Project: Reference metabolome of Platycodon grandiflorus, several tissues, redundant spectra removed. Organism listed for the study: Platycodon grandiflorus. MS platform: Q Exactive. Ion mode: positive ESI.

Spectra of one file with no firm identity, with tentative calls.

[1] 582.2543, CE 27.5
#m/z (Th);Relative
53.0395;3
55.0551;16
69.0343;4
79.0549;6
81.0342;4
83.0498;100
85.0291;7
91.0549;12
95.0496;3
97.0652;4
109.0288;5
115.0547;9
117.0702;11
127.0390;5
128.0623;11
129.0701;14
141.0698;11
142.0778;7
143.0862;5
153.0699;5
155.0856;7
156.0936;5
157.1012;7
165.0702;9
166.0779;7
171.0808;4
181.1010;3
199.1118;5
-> Best ion formula, uncertain: C28H40NO12+. Estimated probability 0.59.
Fragment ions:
  199.1118: C14H15O+
  165.0702: C13H9+
  157.1012: C12H13+
  155.0856: C12H11+
  153.0699: C12H9+
  143.0862: C11H11+
  141.0698: C11H9+
  129.0701: C10H9+
  128.0623: C10H8+•
  127.0390: C6H7O3+
  117.0702: C9H9+
  115.0547: C9H7+
  109.0288: C6H5O2+
  97.0652: C6H9O+
  91.0549: C7H7+
  85.0291: C4H5O2+
  83.0498: C5H7O+
  79.0549: C6H7+
  55.0551: C4H7+

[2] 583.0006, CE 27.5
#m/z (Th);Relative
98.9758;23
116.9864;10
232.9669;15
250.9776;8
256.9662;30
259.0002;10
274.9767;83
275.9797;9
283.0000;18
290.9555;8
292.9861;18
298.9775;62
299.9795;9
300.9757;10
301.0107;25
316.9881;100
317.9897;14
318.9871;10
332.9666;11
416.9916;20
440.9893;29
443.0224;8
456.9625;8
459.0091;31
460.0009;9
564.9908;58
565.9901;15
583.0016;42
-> Reads as inorganic or metal-containing ion. Estimated probability 0.65.

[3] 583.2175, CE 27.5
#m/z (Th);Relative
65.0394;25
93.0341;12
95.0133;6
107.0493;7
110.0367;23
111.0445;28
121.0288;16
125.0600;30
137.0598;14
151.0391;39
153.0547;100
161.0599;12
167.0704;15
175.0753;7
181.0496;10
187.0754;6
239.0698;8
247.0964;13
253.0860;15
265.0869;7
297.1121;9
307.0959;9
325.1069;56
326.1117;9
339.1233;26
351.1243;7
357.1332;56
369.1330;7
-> Best ion formula, uncertain: C31H35O11+. Estimated probability 0.81.
Fragment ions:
  369.1330: C21H21O6+
  357.1332: C20H21O6+
  351.1243: C21H19O5+
  339.1233: C20H19O5+
  325.1069: C19H17O5+
  297.1121: C18H17O4+
  265.0869: C17H13O3+
  253.0860: C16H13O3+
  247.0964: C14H15O4+
  187.0754: C12H11O2+
  181.0496: C9H9O4+
  175.0753: C11H11O2+
  167.0704: C9H11O3+
  161.0599: C10H9O2+
  153.0547: C8H9O3+
  151.0391: C8H7O3+
  137.0598: C8H9O2+
  125.0600: C7H9O2+
  121.0288: C7H5O2+
  111.0445: C6H7O2+
  110.0367: C6H6O2+•
  107.0493: C7H7O+
  95.0133: C5H3O2+
  93.0341: C6H5O+
  65.0394: C5H5+

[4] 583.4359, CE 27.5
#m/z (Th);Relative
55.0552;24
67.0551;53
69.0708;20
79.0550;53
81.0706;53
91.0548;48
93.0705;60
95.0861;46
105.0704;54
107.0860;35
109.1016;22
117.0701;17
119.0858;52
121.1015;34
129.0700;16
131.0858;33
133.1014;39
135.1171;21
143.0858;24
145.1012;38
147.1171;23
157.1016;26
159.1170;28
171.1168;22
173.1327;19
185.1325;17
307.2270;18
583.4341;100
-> Best ion formula, uncertain: C37H59O5+.
Fragment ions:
  583.4341: C37H59O5+ (precursor)
  307.2270: C19H31O3+
  185.1325: C14H17+
  173.1327: C13H17+
  171.1168: C13H15+
  159.1170: C12H15+
  157.1016: C12H13+
  147.1171: C11H15+
  145.1012: C11H13+
  143.0858: C11H11+
  135.1171: C10H15+
  133.1014: C10H13+
  131.0858: C10H11+
  129.0700: C10H9+
  121.1015: C9H13+
  119.0858: C9H11+
  117.0701: C9H9+
  109.1016: C8H13+
  107.0860: C8H11+
  105.0704: C8H9+
  95.0861: C7H11+
  93.0705: C7H9+
  91.0548: C7H7+
  81.0706: C6H9+
  79.0550: C6H7+
  69.0708: C5H9+
  67.0551: C5H7+
  55.0552: C4H7+

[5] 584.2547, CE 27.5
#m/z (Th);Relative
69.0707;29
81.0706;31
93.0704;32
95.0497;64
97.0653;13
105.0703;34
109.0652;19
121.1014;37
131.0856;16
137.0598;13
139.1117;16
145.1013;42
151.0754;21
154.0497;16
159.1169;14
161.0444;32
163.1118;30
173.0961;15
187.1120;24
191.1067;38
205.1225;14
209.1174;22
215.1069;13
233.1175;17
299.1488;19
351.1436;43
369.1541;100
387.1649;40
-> Fragments with one fitting formula: 163.1118 C11H15O+, 159.1169 C12H15+, 145.1013 C11H13+, 139.1117 C9H15O+, 131.0856 C10H11+, 121.1014 C9H13+, 109.0652 C7H9O+, 105.0703 C8H9+, 97.0653 C6H9O+, 95.0497 C6H7O+, 93.0704 C7H9+, 81.0706 C6H9+. No confident formula. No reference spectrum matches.

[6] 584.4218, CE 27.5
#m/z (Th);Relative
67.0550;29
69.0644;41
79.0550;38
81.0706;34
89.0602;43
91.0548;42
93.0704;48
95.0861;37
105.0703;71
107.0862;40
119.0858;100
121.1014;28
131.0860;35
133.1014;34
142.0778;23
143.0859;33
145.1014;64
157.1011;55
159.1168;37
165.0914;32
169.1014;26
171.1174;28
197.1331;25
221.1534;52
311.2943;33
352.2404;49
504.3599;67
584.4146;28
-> Fragments with one fitting formula: 171.1174 C13H15+, 169.1014 C13H13+, 159.1168 C12H15+, 157.1011 C12H13+, 145.1014 C11H13+, 143.0859 C11H11+, 133.1014 C10H13+, 131.0860 C10H11+, 121.1014 C9H13+, 119.0858 C9H11+, 107.0862 C8H11+, 105.0703 C8H9+, 95.0861 C7H11+, 93.0704 C7H9+, 91.0548 C7H7+, 89.0602 C4H9O2+. Commonly read as 91.0548 (benzyl or tropylium), 89.0602 (polyethylene glycol unit), though other structures fit. No confident formula. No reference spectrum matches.

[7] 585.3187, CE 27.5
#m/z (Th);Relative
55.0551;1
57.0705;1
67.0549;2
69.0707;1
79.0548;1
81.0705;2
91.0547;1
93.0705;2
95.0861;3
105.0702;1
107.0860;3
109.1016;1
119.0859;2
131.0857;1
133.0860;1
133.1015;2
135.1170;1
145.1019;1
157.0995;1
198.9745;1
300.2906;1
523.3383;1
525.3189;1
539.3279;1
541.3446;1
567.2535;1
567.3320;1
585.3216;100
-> Fragments with one fitting formula: 145.1019 C11H13+, 135.1170 C10H15+, 133.1015 C10H13+, 133.0860 C6H13O3+, 131.0857 C10H11+, 119.0859 C9H11+, 109.1016 C8H13+, 107.0860 C8H11+, 105.0702 C8H9+, 95.0861 C7H11+, 93.0705 C7H9+, 91.0547 C7H7+, 81.0705 C6H9+, 79.0548 C6H7+, 57.0705 C4H9+. Commonly read as 133.0860 (polyethylene glycol unit), 91.0547 (benzyl or tropylium), though other structures fit. No confident formula. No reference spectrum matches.

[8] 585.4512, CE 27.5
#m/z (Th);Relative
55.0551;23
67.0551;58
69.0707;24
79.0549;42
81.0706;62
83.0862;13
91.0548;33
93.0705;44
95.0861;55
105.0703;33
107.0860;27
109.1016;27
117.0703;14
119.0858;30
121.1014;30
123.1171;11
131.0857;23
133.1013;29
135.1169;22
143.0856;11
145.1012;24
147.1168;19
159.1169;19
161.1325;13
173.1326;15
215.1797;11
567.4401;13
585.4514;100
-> Best ion formula, uncertain: C37H61O5+.
Fragment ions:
  585.4514: C37H61O5+ (precursor)
  215.1797: C16H23+
  173.1326: C13H17+
  161.1325: C12H17+
  159.1169: C12H15+
  147.1168: C11H15+
  145.1012: C11H13+
  143.0856: C11H11+
  135.1169: C10H15+
  133.1013: C10H13+
  131.0857: C10H11+
  123.1171: C9H15+
  121.1014: C9H13+
  119.0858: C9H11+
  117.0703: C9H9+
  109.1016: C8H13+
  107.0860: C8H11+
  105.0703: C8H9+
  95.0861: C7H11+
  93.0705: C7H9+
  91.0548: C7H7+
  83.0862: C6H11+
  81.0706: C6H9+
  79.0549: C6H7+
  69.0707: C5H9+
  67.0551: C5H7+
  55.0551: C4H7+
